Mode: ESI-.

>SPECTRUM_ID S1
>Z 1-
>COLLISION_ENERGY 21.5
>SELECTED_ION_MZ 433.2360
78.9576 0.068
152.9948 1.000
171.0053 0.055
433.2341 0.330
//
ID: Ion C21H38O7P-, likely [M-H]- of C21H39O7P; structure open. A better scan would help confirm this. (p = 0.90). It comes off at 166 s.
Peaks:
- 152.9948 = C3H6O5P-
- 433.2341 = C21H38O7P- precursor

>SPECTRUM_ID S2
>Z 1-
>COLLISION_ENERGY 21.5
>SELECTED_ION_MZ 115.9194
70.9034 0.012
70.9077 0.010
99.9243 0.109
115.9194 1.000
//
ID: Reads as inorganic or metal-containing ion. A better scan would help confirm this. (p = 0.78). It comes off at 167 s.

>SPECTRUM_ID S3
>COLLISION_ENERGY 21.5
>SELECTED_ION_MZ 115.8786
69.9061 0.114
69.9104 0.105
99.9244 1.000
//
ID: Reads as inorganic or metal-containing ion. A better scan would help confirm this. (p = 0.78) The spectrum may be mixed. It comes off at 166 s.

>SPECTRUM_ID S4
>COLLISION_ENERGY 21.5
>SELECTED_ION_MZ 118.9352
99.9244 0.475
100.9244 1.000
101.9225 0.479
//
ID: Reads as inorganic or metal-containing ion. A better scan would help confirm this. (p = 0.78) The spectrum may be mixed. It comes off at 166 s.

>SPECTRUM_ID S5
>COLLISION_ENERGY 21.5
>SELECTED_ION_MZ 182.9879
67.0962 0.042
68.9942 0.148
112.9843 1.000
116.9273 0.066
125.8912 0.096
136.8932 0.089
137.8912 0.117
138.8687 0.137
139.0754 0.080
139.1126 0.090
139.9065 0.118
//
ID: Reads as inorganic or metal-containing ion. (p = 0.80). It comes off at 165 s.

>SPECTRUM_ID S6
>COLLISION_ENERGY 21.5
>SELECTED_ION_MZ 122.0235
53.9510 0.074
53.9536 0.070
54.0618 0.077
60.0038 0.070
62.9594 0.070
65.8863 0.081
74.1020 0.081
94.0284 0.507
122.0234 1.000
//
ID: Reads as inorganic or metal-containing ion. A better scan would help confirm this. (p = 0.78). It comes off at 165 s.

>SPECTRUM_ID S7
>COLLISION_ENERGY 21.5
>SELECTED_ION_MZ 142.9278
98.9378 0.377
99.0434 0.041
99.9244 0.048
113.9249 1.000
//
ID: Reads as inorganic or metal-containing ion. (p = 0.80). It comes off at 167 s.

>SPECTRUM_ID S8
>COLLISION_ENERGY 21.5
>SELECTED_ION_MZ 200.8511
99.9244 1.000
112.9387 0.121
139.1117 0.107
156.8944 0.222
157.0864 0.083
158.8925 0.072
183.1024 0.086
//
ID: Reads as inorganic or metal-containing ion. A better scan would help confirm this. (p = 0.78) The spectrum may be mixed. It comes off at 165 s.

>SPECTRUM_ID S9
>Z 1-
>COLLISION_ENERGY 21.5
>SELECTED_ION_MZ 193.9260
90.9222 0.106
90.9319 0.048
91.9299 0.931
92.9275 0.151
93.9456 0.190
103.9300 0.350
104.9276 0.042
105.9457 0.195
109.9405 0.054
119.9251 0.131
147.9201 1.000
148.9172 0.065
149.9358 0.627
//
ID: Reads as inorganic or metal-containing ion. (p = 0.80). It comes off at 169 s.

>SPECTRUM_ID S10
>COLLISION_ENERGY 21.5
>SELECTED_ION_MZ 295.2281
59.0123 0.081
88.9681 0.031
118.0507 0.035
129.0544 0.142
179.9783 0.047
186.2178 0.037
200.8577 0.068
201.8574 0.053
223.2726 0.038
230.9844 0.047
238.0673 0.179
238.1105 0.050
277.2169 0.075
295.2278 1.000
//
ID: Ion formula probably C18H31O3-. A better scan would help confirm this. It comes off at 169 s.

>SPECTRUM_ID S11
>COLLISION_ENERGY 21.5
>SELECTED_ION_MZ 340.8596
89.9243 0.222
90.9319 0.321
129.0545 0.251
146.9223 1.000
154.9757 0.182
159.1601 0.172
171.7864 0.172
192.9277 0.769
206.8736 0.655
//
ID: Reads as inorganic or metal-containing ion. (p = 0.80) The spectrum may be mixed. It comes off at 170 s.

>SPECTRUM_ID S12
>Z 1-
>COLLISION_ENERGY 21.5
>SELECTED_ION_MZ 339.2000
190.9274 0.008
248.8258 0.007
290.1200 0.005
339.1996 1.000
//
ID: Ion formula probably C19H31O3S-. A better scan would help confirm this. It comes off at 169 s.

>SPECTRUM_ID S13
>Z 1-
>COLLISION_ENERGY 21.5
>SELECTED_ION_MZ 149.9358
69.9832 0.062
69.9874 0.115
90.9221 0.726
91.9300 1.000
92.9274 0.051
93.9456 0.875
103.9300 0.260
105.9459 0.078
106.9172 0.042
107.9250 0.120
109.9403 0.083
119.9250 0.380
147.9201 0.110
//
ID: Reads as inorganic or metal-containing ion. (p = 0.80). It comes off at 169 s.

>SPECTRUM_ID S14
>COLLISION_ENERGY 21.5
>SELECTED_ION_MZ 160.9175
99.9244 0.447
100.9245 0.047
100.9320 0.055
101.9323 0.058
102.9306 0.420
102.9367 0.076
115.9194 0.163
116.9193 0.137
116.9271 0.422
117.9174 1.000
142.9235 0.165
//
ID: Reads as inorganic or metal-containing ion. (p = 0.80) The spectrum may be mixed. It comes off at 168 s.

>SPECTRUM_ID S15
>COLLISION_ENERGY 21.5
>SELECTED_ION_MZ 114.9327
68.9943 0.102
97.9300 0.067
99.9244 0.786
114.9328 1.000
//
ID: Reads as inorganic or metal-containing ion. A better scan would help confirm this. (p = 0.78). It comes off at 165 s.

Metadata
Sample origin: Solanum lycopersicum
Acquired on: Thermo Q Exactive Plus Orbitrap
Extract: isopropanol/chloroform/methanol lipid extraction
Method: C30 reversed phase, negative mode
Treatment: hypoxia (48 h waterlogging)
Strain: Moneymaker
Material: roots
This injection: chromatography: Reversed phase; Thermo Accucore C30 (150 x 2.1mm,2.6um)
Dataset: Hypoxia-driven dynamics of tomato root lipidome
